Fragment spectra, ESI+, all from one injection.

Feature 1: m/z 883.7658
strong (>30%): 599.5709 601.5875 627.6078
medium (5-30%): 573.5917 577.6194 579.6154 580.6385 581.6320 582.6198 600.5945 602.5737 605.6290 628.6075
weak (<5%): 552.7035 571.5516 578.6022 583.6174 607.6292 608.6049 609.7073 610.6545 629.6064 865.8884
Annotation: Ion C55H104NaO6+, likely [M+Na]+ of C55H104O6; structure open. A better scan would help confirm this. RT 4326 s.
Assigned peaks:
m/z 573.5917 C38H78NaO+
m/z 583.6174 C42H79+
m/z 599.5709 C39H76NaO2+
m/z 627.6078 C43H79O2+

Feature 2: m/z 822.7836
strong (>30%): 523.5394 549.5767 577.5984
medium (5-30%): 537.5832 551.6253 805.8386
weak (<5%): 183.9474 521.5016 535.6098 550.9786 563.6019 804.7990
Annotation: Best ion formula, uncertain: C52H104NO5+. A better scan would help confirm this. RT 4328 s.

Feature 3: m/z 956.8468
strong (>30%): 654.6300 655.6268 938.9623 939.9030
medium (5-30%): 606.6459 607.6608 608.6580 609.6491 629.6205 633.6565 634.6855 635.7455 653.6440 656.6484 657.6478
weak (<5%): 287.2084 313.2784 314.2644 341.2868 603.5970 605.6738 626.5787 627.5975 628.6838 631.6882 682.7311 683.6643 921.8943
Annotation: Best ion formula, uncertain: C61H112NO6+. What was isolated is the M+2 isotope of that ion. RT 4317 s.

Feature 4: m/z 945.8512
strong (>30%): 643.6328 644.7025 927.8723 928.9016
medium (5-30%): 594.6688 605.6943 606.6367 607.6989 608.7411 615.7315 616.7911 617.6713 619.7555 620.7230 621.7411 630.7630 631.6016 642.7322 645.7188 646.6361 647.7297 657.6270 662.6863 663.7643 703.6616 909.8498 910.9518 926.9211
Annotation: Best ion formula, uncertain: C59H113N2O6+. This ion alone may not settle the call. RT 4315 s.

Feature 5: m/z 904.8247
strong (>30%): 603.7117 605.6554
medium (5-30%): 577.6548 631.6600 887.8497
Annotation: Ion C57H110NO6+, likely [M+NH4]+ of C57H106O6; structure open. RT 4319 s.
Assigned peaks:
m/z 605.6554 C42H85O+

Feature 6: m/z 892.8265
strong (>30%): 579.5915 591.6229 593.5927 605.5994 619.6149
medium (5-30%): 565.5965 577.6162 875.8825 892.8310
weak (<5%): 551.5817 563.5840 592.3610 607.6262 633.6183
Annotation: The ion is C56H110NO6+. A better scan would help confirm this. RT 4335 s.

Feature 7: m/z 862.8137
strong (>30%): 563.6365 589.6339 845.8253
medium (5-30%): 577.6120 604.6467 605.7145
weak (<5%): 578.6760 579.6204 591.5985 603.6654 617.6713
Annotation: Best ion formula, uncertain: C55H108NO5+. A better scan would help confirm this. RT 4339 s.

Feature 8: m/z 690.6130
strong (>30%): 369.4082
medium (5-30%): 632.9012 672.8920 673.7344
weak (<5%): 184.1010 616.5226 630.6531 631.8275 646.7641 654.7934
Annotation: Tentatively the lipid CE 20:4 (C47H76O2, [M+NH4]+). A better scan would help confirm this. RT 4337 s.
Assigned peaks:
m/z 369.4082 C25H53O+

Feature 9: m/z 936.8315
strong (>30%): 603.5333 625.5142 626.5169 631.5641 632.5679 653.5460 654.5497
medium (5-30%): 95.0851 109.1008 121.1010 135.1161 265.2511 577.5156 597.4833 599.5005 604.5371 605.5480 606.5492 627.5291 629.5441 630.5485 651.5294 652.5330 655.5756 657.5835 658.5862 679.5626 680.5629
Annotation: Best ion formula, uncertain: C61H110NO5+. RT 4326 s.
Assigned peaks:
m/z 95.0851 C7H11+
m/z 109.1008 C8H13+
m/z 121.1010 C9H13+
m/z 135.1161 C10H15+
m/z 265.2511 C18H33O+
m/z 577.5156 C37H69O4+
m/z 597.4833 C39H65O4+
m/z 599.5005 C39H67O4+
m/z 603.5333 C39H71O4+
m/z 605.5480 C39H73O4+
m/z 625.5142 C41H69O4+
m/z 631.5641 C41H75O4+
m/z 653.5460 C43H73O4+
m/z 679.5626 C45H75O4+

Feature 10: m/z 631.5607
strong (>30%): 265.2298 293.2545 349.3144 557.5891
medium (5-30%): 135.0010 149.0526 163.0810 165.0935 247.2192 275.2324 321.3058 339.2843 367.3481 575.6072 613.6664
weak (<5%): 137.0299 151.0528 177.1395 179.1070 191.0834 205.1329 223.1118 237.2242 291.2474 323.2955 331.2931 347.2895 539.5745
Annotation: Best ion formula, uncertain: C41H75O4+. A better scan would help confirm this. Some main peaks are unassigned, so the spectrum may be mixed. RT 4321 s.

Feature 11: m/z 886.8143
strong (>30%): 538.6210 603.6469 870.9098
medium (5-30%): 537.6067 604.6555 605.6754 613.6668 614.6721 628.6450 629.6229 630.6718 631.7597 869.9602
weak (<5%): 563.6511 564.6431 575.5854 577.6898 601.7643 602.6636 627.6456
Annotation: Best ion formula, uncertain: C57H108NO5+. A better scan would help confirm this. RT 4332 s.

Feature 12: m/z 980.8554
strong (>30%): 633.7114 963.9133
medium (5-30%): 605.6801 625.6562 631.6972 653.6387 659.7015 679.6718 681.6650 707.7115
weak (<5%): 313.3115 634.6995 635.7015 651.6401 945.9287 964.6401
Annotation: Best ion formula, uncertain: C63H114NO6+. RT 4313 s.

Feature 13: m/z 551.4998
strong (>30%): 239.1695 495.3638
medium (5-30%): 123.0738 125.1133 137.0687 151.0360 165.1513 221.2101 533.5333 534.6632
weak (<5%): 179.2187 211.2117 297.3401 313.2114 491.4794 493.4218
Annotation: The ion is C35H67O4+. A better scan would help confirm this. RT 4336 s.

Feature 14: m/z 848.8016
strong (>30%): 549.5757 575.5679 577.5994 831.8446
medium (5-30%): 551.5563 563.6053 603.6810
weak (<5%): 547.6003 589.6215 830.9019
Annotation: Best ion formula, uncertain: C54H106NO5+. A better scan would help confirm this. RT 4329 s.

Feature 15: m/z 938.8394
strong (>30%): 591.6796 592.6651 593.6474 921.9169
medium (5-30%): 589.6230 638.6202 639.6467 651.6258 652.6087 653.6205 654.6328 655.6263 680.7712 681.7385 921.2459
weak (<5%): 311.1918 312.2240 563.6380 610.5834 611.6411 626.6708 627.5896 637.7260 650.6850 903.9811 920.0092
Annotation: Best ion formula, uncertain: C61H110NO5+. What was isolated is the M+2 isotope of that ion. RT 4331 s.

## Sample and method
Organism or sample type: Homo sapiens
Acquired on: LTQ Orbitrap Velos
Preparation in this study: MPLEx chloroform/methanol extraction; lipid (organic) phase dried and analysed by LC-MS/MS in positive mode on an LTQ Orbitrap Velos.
Method: lipidomics, positive mode
Time: 3 hours
Material: Calu-3 2B4 cells
Treatment: MERS-CoV delta16 mutant infection
Study: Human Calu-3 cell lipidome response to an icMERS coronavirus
